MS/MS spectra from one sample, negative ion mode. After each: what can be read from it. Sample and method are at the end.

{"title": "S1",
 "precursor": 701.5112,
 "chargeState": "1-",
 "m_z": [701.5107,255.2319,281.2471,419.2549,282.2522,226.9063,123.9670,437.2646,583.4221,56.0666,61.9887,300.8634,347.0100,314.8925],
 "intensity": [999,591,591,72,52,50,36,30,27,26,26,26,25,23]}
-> [M-H]- of C39H75O8P; a weak lead is CCCCCC=CCCCCCCCCCCC(=O)OC(COC(=O)CCCCCCCCCCCCCCC)COP(=O)(O)OCC or something close to it. Likely class: Glycerophospholipids. (p = 0.52). RT = 8.2 min Energy setting: 20.
Possible structures for C39H75O8P [M-H]- (probability): CCCCCC=CCCCCCCCCCCC(=O)OC(COC(=O)CCCCCCCCCCCCCCC)COP(=O)(O)OCC (0.29) | CCCCCCCCC=CCCCCCCCC(=O)OCC(COP(=O)(O)OCC)OC(=O)CCCCCCCCCCCCCCC (0.17) | something else (0.54)
Annotated peaks: 255.2319: C16H31O2- | 281.2471: C18H33O2- | 419.2549: C21H40O6P- | 437.2646: C21H42O7P- | 701.5107: precursor

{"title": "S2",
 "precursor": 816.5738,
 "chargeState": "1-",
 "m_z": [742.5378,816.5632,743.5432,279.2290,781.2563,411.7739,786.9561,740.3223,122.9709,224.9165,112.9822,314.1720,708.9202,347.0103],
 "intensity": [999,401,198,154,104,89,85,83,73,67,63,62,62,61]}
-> Tentatively the lipid PC 34:2 (C42H80NO8P, [M+CH3COO]-). (p = 0.58). RT = 8.1 min Energy setting: 20.
Annotated peaks: 314.1720: C12H29NO6P- | 742.5378: C41H77NO8P-

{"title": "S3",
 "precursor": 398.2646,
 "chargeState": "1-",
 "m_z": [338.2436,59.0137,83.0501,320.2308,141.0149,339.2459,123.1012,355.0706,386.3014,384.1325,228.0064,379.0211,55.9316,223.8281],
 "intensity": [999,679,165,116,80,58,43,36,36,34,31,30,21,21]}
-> Neutral losses: C2H4O2 to 338.2436. By mass alone: 83.0501 C5H7O-, 59.0137 C2H3O2-. Tentative formulas, best first: C20H36N3O5- 0.36. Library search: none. RT = 8.1 min Energy setting: 20.

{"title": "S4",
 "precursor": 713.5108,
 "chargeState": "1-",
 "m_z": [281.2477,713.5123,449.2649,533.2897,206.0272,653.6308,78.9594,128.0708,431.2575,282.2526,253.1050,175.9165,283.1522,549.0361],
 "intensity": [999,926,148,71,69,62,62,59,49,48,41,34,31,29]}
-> C40H74O8P-; most likely C40H75O8P as [M-H]-. No structure assigned. (p = 0.99). RT = 8.1 min Energy setting: 20.
Annotated peaks: 78.9594: O3P- | 281.2477: C18H33O2- | 431.2575: C22H40O6P- | 449.2649: C22H42O7P- | 713.5123: precursor

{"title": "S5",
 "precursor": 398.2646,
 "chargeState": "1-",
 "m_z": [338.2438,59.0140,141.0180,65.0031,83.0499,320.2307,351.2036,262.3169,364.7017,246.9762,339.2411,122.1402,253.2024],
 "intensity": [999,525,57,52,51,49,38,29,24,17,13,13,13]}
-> Best ion formula, uncertain: C20H36N3O5-. (p = 0.89). RT = 8.2 min Energy setting: 20.
Annotated peaks: 59.0140: C2H3O2- | 65.0031: C4HO- | 83.0499: C5H7O- | 338.2438: C18H32N3O3-

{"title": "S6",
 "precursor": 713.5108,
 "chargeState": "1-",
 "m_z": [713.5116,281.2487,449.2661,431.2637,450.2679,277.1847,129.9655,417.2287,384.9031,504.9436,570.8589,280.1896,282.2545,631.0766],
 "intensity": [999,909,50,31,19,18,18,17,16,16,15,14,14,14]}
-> [M-H]- of C40H75O8P; a weak lead is CCCCCCCCC=CCCCCCCCC(=O)OCC(COP(=O)(O)OC)OC(=O)CCCCCCCC=CCCCCCCCC or something close to it. Likely class: Glycerophospholipids. (p = 0.65). RT = 8.2 min Energy setting: 20.
Possible structures for C40H75O8P [M-H]- (probability): CCCCCCCCC=CCCCCCCCC(=O)OCC(COP(=O)(O)OC)OC(=O)CCCCCCCC=CCCCCCCCC (0.11) | CCCCCCCC=CCCCCCCCC(=O)OCC(COP(=O)(O)OCC)OC(=O)CCCCCCCC=CCCCCCCCC (0.06) | CCCCCCC=CCCCCCCCCCC(=O)OC(COC(=O)CCCCCCCC=CCCCCCC)COP(=O)(O)OCCC (0.05) | something else (0.78)
Annotated peaks: 281.2487: C18H33O2- | 449.2661: C22H42O7P- | 713.5116: precursor

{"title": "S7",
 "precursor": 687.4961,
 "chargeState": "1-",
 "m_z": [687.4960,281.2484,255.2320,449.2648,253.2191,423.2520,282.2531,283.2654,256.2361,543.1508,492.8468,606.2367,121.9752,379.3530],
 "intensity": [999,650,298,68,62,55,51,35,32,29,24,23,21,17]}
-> [M-H]- of C38H73O8P; a weak lead is CCCCCCCCC=CCCCCCCCC(=O)OC(COC(=O)CCCCCCCCCCCCCCC)COP(=O)(O)OC or something close to it. A better scan would help confirm this. (p = 0.54). RT = 8.1 min Energy setting: 20.
Possible structures for C38H73O8P [M-H]- (probability): CCCCCCC=CCCCCCCCCCC(=O)OC(COC(=O)CCCCCCCCCCCCCCC)COP(=O)(O)OC (0.15) | CCCCCCC=CCCCCCCCC(=O)OC(COC(=O)CCCCCCCCCCCCCCC)COP(=O)(O)OCCC (0.09) | CCCCCCC=CCCCCCCCC(=O)OC(COC(=O)CCCCCCCCCCCCCCCCC)COP(=O)(O)OC (0.09) | CCCCCCCCC=CCCCCCCCC(=O)OC(COC(=O)CCCCCCCCCCCCCCC)COP(=O)(O)OC (0.08) | CCCCCCC=CCCCCCCCC(=O)OC(COC(=O)CCCCCCCCCCCCCCCC)COP(=O)(O)OCC (0.03) | something else (0.56)
Annotated peaks: 255.2320: C16H31O2- | 281.2484: C18H33O2- | 423.2520: C20H40O7P- | 449.2648: C22H42O7P- | 687.4960: precursor

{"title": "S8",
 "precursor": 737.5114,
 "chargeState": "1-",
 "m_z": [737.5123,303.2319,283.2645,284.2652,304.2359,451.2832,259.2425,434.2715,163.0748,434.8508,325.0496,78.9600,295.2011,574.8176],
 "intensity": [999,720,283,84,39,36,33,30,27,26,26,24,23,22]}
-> No confident formula. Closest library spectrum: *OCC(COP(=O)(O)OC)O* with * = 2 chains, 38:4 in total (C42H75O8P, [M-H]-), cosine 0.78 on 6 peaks; too weak to name it. RT = 8.2 min Energy setting: 20.

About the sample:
Study organism: Mesocricetus auratus
Instrument: Agilent 6545 QTOF
Study design: Untargeted lipidomics of Syrian hamster brain across hibernation stages: torpor, arousal and euthermic control. The study uses iterative MS/MS to annotate brain lipids and re-identify a methylated lysophosphatidic acid that increases in torpor.
Sample: material: Brain; chromatography: Reversed phase; Agilent InfinityLab Poroshell 120 EC-C18 (100 x 3mm,2.7um)
Project: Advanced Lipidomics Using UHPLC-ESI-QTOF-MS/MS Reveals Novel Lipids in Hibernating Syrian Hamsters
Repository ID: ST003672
